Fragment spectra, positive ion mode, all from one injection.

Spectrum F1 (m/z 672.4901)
115.0754 999 C6H11O2+
117.0911 630 C6H13O2+
175.1329 250 C9H19O3+
97.0649 214 C6H9O+
233.1740 78 C12H25O4+
447.3480 51
87.0443 47 C4H7O2+
116.0786 38
89.0595 38
118.0945 31
128.9536 29
405.3542 27
314.8529 26
425.3326 25
Interpretation: Likely formula C33H66O12 ([M+NH4]+, ion C33H70NO12+). Retention time: 9.7 min.
Chance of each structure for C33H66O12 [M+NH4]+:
- CC(O)COC(C)COC(C)COC(C)COC(C)COC(C)COC(C)COC(C)COC(C)COC(C)COCC1CO1 (in silico) (0.13)
- not listed (0.87)

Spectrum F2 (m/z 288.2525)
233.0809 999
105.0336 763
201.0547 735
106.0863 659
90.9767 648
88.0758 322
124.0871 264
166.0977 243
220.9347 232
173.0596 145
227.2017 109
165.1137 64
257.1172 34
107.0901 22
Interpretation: Ion formula probably C16H34NO3+. Some main peaks are unassigned, so the spectrum may be mixed. Retention time: 9.7 min.

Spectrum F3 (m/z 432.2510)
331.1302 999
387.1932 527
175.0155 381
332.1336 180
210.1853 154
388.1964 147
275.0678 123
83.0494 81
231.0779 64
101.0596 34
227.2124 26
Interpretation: Formula candidates: C21H39NO6P+ (75% of fragment height). Precursor loses C2H7N to 387.1932. Small ions: 83.0494 C5H7O+. Retention time: 9.6 min.

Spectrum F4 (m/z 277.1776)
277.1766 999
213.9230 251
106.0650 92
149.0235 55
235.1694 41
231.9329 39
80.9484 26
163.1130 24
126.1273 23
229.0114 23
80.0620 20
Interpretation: Ion formula probably C15H26NaO3+. This scan alone may not settle the call. Retention time: 9.2 min.

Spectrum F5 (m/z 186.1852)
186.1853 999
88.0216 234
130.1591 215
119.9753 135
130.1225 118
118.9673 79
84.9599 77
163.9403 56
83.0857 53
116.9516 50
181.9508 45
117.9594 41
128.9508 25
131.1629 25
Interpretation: Ion formula probably C11H24NO+. Retention time: 9.4 min.

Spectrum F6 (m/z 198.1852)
198.1853 999 C12H24NO+ (precursor)
111.1169 270 C8H15+ (C4H9NO lost)
86.0602 151 C4H8NO+
158.1543 55 C9H20NO+ (C3H4 lost)
115.9641 47
100.0757 46 C5H10NO+ (C7H14 lost)
170.1780 41
83.0857 36 C6H11+
125.0029 36
163.1485 27 C12H19+ (H2O + NH3 lost)
141.1388 23
133.9746 17
158.0030 17
106.9919 16
Interpretation: Likely formula C12H23NO ([M+H]+, ion C12H24NO+). Retention time: 9.7 min.

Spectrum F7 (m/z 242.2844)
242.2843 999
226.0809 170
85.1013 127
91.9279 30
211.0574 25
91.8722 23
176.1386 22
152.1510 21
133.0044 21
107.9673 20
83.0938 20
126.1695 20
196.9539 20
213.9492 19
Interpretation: Composition C16H36N+; not identified further. Retention time: 9.4 min.

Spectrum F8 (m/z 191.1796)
135.1168 999 C10H15+ (C4H8 lost)
133.0648 473
128.0192 422
191.1792 386 C14H23+ (precursor)
165.0635 367
121.1010 295 C9H13+ (C5H10 lost)
107.0855 198 C8H11+ (C6H12 lost)
105.0698 182 C8H9+ (C6H14 lost)
83.0857 152 C6H11+
136.1201 149
167.9771 119
135.0804 103
93.0701 82 C7H9+ (C7H14 lost)
116.9666 51
Interpretation: Ion formula probably C14H23+. Retention time: 9.5 min.

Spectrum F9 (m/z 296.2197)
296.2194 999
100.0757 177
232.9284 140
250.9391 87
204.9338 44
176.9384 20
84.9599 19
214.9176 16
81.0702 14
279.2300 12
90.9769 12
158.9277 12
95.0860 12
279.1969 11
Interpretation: Likely inorganic or metal-containing ion. Retention time: 9.3 min.

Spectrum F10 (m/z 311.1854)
209.1174 999 C12H17O3+
237.1122 741 C13H17O4+ (C4H10O lost)
210.1207 168
255.1229 154 C13H19O5+ (C4H8 lost)
238.1158 123
311.1834 91 C17H27O5+ (precursor)
153.0551 78 C8H9O3+
111.0441 56 C6H7O2+
293.1742 49 C17H25O4+ (H2O lost)
191.1068 39
148.0867 23
181.0499 22
107.0604 22
107.9670 21
Interpretation: Likely formula C17H26O5 ([M+H]+, ion C17H27O5+). Retention time: 9.3 min.

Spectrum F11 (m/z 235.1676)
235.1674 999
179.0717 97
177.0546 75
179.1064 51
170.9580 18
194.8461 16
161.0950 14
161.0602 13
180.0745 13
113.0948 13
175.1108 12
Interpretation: Composition C13H24NaO2+; not identified further. Another ion of the same compound would help confirm this. Retention time: 9.4 min.

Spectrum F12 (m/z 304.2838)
304.2835 999 C17H38NO3+ (precursor)
256.2634 398 C16H34NO+ (CH4O2 lost)
257.2676 92
122.0809 67 C4H12NO3+
88.0757 61 C4H10NO+
118.0860 22 C5H12NO2+
256.2379 21
90.9766 19
91.0543 18 C7H7+
286.2755 17 C17H36NO2+ (H2O lost)
113.0598 15
85.1016 14
216.2240 12
106.9533 11
Interpretation: [M+H]+ of C17H37NO3; a weak lead is N,N-bis(2-hydroxyethyl)tridecan-1-amine oxide, CCCCCCCCCCCCC[N+]([O-])(CCO)CCO or something close to it. Retention time: 9.3 min.
Chance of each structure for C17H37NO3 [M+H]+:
- N,N-bis(2-hydroxyethyl)tridecan-1-amine oxide, CCCCCCCCCCCCC[N+]([O-])(CCO)CCO (0.67)
- not listed (0.33)

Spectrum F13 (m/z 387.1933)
331.1303 999 C15H24O6P+ (C4H8 lost)
175.0156 649 C6H8O4P+
332.1336 234
275.0676 172 C11H16O6P+
83.0493 152 C5H7O+
387.1935 128 C19H32O6P+ (precursor)
231.0782 92 C10H16O4P+
101.0597 65 C5H9O2+
176.0187 50
227.0468 40 C10H12O4P+
276.0711 24
Interpretation: Ion formula probably C19H32O6P+. Retention time: 9.6 min.
Chance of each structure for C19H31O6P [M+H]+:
- CC(C)(C)c1ccc(OP2(=O)OCC(CO)(CO)CO2)c(C(C)(C)C)c1 (in silico) (0.18)
- not listed (0.82)

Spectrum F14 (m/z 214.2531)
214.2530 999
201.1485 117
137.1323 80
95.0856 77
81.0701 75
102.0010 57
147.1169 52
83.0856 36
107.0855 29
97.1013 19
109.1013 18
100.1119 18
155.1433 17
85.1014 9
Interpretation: Ion formula probably C14H32N+. Retention time: 9.4 min.

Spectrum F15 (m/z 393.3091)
393.3085 999 C21H42N2NaO3+ (precursor)
126.0526 571 C4H9NNaO2+
335.3032 479 C19H40N2NaO+ (C2H2O2 lost)
290.2449 424 C17H33NNaO+
268.2632 243 C17H34NO+
336.3056 176
291.2480 103
149.0230 24
269.2657 21
146.0704 20
87.9719 18
98.0970 18
120.0137 18
150.0267 17
Interpretation: [M+Na]+ of C21H42N2O3; probably Myristamidopropyl betaine, CCCCCCCCCCCCCC(=O)NCCC[N+](C)(C)CC(=O)[O-] or a near isomer. Likely class: Carboxylic acids and derivatives. Retention time: 9.6 min.
Chance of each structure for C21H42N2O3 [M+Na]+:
- Myristamidopropyl betaine, CCCCCCCCCCCCCC(=O)NCCC[N+](C)(C)CC(=O)[O-] (0.73)
- not listed (0.27)

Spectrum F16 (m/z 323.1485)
323.1464 999 C15H24NaO6+ (precursor)
87.0441 257 C4H7O2+
251.1255 123 C12H20NaO4+ (C3H4O2 lost)
167.1572 31
172.9938 30
Interpretation: Ion formula probably C15H24NaO6+. This scan alone may not settle the call. Retention time: 9.4 min.

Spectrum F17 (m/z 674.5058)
117.0911 999 C6H13O2+
175.1329 454 C9H19O3+
233.1746 150 C12H25O4+
115.0754 133 C6H11O2+
447.3474 91
118.0945 62
99.0805 45 C6H11O+
101.0964 34
176.1368 33
291.2166 32
Interpretation: Likely PPG (11), CC(O)COC(C)COC(C)COC(C)COC(C)COC(C)COC(C)COC(C)COC(C)COC(C)COC(C)CO (C33H68O12, [M+NH4]+). Retention time: 9.4 min.
Chance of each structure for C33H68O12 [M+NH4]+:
- PPG (11), CC(O)COC(C)COC(C)COC(C)COC(C)COC(C)COC(C)COC(C)COC(C)COC(C)COC(C)CO (0.71)
- not listed (0.29)

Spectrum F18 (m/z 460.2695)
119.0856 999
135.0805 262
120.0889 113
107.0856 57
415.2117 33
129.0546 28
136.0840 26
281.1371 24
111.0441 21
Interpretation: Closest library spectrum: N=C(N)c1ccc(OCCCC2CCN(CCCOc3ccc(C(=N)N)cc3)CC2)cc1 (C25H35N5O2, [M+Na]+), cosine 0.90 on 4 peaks; too weak to name it. Small ions: 119.0856 C9H11+, 107.0856 C8H11+. Retention time: 9.7 min.

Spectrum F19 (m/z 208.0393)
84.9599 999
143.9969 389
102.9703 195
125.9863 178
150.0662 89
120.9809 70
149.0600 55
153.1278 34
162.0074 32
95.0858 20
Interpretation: Likely calcium adduct ion: CaC7H10N3O2+. Retention time: 9.3 min.

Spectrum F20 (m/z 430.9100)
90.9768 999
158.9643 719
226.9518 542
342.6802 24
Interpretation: Likely inorganic or metal-containing ion. Retention time: 9.3 min.

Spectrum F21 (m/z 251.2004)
251.2005 999 C16H27O2+ (precursor)
224.0917 286
196.0599 262
80.9479 258
107.0856 258 C8H11+
95.0857 140 C7H11+
93.0698 137 C7H9+
97.0647 134 C6H9O+
152.0065 132
104.1070 130
81.0699 122 C6H9+
109.1015 121 C8H13+
135.1171 106 C10H15+
175.1491 105 C13H19+ (C3H8O2 lost)
Interpretation: Composition C16H27O2+; not identified further. Retention time: 9.5 min.
Chance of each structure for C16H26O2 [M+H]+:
- Sclareolide, CC1(C)CCCC2(C)C1CCC1(C)OC(=O)CC12 (0.15)
- [(1E,3E,5E)-tetradeca-1,3,5-trienyl] acetate, CCCCCCCCC=CC=CC=COC(C)=O (0.04)
- methyl farnesoate, COC(=O)C=C(C)CCC=C(C)CCC=C(C)C (0.03)
- C=C1CCCC2(C)C1CCC2C(C)COC(C)=O (0.03)
- not listed (0.75)

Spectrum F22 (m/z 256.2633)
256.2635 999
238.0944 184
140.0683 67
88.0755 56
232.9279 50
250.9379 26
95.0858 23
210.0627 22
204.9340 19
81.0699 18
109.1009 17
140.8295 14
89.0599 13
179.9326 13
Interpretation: Composition C16H34NO+; not identified further. This scan alone may not settle the call. Retention time: 9.2 min.

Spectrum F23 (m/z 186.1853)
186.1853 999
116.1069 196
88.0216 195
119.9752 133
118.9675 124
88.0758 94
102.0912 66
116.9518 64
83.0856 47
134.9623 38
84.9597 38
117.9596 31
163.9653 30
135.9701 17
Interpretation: Likely formula C11H23NO ([M+H]+, ion C11H24NO+). Retention time: 9.7 min.

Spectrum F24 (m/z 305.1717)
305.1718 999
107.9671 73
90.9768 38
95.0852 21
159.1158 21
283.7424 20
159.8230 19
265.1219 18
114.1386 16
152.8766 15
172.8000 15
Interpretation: Ion formula probably C16H26NaO4+. This scan alone may not settle the call. Retention time: 9.4 min.

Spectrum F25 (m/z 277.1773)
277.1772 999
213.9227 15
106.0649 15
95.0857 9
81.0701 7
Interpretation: Composition C15H26NaO3+; not identified further. This scan alone may not settle the call. Retention time: 9.6 min.

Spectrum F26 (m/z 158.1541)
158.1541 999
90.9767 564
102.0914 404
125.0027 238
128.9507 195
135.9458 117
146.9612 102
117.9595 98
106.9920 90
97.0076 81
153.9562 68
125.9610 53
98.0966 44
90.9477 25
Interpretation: Likely formula C9H19NO ([M+H]+, ion C9H20NO+). Retention time: 9.5 min.

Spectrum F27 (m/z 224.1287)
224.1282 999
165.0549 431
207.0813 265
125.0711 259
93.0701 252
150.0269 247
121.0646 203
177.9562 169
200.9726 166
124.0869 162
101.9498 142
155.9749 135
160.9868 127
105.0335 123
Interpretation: Composition C12H18NO3+; not identified further. Retention time: 9.2 min.

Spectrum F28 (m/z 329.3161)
268.2634 999 C17H34NO+ (C2H7NO lost)
269.2667 257
329.3162 101 C19H41N2O2+ (precursor)
207.1242 49
124.0870 38
165.1137 37
Interpretation: [M+H]+ of C19H40N2O2; probably N,N-dimethyl-3-(tetradecanoylamino)propan-1-amine oxide, CCCCCCCCCCCCCC(=O)NCCC[N+](C)(C)[O-] or a near isomer. Retention time: 9.6 min.
Chance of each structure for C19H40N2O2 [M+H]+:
- N,N-dimethyl-3-(tetradecanoylamino)propan-1-amine oxide, CCCCCCCCCCCCCC(=O)NCCC[N+](C)(C)[O-] (0.71)
- not listed (0.29)

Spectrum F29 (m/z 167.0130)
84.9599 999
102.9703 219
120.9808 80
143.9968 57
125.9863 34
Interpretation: Likely inorganic or metal-containing ion. Retention time: 9.4 min.

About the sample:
Acquired on: Q Exactive
Sample: method: positive mode; run type: blank
Project: Marine DOM Hawaii K-Bay Survey
MassIVE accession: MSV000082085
